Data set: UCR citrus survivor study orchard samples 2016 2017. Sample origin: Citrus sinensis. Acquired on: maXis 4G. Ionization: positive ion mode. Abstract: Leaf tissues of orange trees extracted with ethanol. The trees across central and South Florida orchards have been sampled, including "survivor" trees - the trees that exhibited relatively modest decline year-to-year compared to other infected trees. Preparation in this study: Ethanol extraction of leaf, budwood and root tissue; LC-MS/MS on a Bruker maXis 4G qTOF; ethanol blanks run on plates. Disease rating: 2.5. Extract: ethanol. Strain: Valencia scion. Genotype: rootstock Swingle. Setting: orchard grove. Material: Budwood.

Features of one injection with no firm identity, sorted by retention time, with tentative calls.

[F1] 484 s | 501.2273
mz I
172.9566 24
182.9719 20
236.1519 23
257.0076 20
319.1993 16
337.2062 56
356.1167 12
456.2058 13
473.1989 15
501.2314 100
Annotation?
Neutral losses: C2H4 to 473.1989, CH3NO to 456.2058.

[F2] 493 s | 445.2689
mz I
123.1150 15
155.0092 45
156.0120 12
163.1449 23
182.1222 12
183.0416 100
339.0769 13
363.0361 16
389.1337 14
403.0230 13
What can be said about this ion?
Tentative composition C23H42O6P+. This ion alone may not settle the call. Some main peaks are unassigned, so the spectrum may be mixed.

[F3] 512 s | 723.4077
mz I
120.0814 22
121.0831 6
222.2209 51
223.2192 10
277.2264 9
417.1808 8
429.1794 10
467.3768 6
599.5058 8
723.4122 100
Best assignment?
Small ions: 120.0814 C8H10N+. Often a marker: 120.0814 (phenylalanine immonium); isomers are possible.

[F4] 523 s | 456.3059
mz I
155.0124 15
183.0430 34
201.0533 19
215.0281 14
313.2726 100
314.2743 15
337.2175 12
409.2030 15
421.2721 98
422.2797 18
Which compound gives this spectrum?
Neutral losses: H2O + NH3 to 421.2721.

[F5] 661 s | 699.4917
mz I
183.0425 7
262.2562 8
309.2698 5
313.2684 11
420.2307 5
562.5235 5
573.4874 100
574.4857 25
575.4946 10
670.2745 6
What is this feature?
Tentative composition C39H72O8P+. Confidence 0.58.
Peak assignments: 573.4874 C37H65O4+ | 183.0425 C5H12O5P+
Chance of each structure for C39H71O8P [M+H]+: 0.18 CCC=CCC=CCC=CCCCCCCCC(=O)OC(COC(=O)CCCCCCCCCCCCCCC)COP(=O)(O)OCC | 0.08 CCCCC=CCC=CCCCCCCCC(=O)OC(COC(=O)CCCCCCCC=CCCCCCCC)COP(=O)(O)OCC | 0.04 CCC=CCC=CCC=CCCCCCCCCCC(=O)OC(COC(=O)CCCCCCCCCCCCC)COP(=O)(O)OCC | 0.70 something else

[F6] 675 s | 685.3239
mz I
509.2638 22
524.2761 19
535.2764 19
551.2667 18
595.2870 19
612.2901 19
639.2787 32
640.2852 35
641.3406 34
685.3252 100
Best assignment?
Formula candidates: C39H49N4O3S2+ (score 0.22, explains 100%).

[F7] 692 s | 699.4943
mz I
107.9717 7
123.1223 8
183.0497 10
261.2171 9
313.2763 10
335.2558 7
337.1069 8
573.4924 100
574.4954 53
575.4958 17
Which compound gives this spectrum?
Likely formula C39H71O8P ([M+H]+, ion C39H72O8P+). Confidence 0.86.
Peak assignments: 573.4924 C37H65O4+ | 335.2558 C21H35O3+ | 313.2763 C19H37O3+
Chance of each structure for C39H71O8P [M+H]+: 0.15 CCCCC=CCC=CCCCCCCCC(=O)OC(COC(=O)CCCCCCCC=CCCCCCCC)COP(=O)(O)OCC | 0.14 CCC=CCC=CCC=CCCCCCCCC(=O)OC(COC(=O)CCCCCCCCCCCCCCC)COP(=O)(O)OCC | 0.06 CCC=CCC=CCC=CCCCCCCCCCC(=O)OC(COC(=O)CCCCCCCCCCCCC)COP(=O)(O)OCC | 0.05 CCCCCC=CCC=CCCCCCCCC(=O)OC(COC(=O)CCCCCCCC=CCCCCCC)COP(=O)(O)OCC | 0.05 CCCC=CCCCCCCCC(=O)OCC(COP(=O)(O)OCC)OC(=O)CCCCCCCCCC=CCC=CCCCCCC | 0.55 something else

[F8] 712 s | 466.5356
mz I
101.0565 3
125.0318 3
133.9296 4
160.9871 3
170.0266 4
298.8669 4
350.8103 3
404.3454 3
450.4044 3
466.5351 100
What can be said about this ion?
Tentative composition C32H68N+. This scan alone may not settle the call.

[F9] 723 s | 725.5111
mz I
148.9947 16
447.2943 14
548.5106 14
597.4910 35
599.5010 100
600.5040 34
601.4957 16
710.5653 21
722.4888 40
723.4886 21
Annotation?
[M+H]+ of C41H73O8P; probably CCCCCC=CCC=CCCCCCCCC(=O)OCC(COP(=O)(O)OCC)OC(=O)CCCCCCCC=CCC=CCCCCC or a near isomer. Confidence 0.75.
Peak assignments: 601.4957 C35H70O5P+
Chance of each structure for C41H73O8P [M+H]+: 0.05 CCCCCC=CCC=CCCCCCCCC(=O)OCC(COP(=O)(O)OCC)OC(=O)CCCCCCCC=CCC=CCCCCC | 0.04 CCCCC=CCCCCCCCC(=O)OCC(COP(=O)(O)OCC)OC(=O)CCCCCCCCC=CCC=CCC=CCCCCC | 0.04 CCC=CCC=CCC=CCCCCCCCC(=O)OC(COC(=O)CCCCCCCC=CCCCCCCCC)COP(=O)(O)OCC | 0.04 CCCC=CCC=CCCCCCCCC(=O)OCC(COP(=O)(O)OCC)OC(=O)CCCCCCCCCC=CCC=CCCCCC | 0.04 CCC=CCC=CCC=CCCCCCCCCCC(=O)OC(COC(=O)CCCCCCCC=CCCCCCC)COP(=O)(O)OCC | 0.79 something else

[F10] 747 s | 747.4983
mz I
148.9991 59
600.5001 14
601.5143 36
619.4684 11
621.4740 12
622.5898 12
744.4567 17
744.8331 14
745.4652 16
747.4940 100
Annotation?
Unassigned.

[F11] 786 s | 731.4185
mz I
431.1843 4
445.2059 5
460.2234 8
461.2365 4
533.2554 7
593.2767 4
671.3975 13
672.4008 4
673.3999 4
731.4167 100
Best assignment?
Neutral losses: C2H4O2 to 671.3975.

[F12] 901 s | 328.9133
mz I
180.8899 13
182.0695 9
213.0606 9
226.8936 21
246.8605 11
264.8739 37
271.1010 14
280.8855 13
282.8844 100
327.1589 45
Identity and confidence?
Likely inorganic or metal-containing ion. This scan alone may not settle the call. Confidence 0.71.
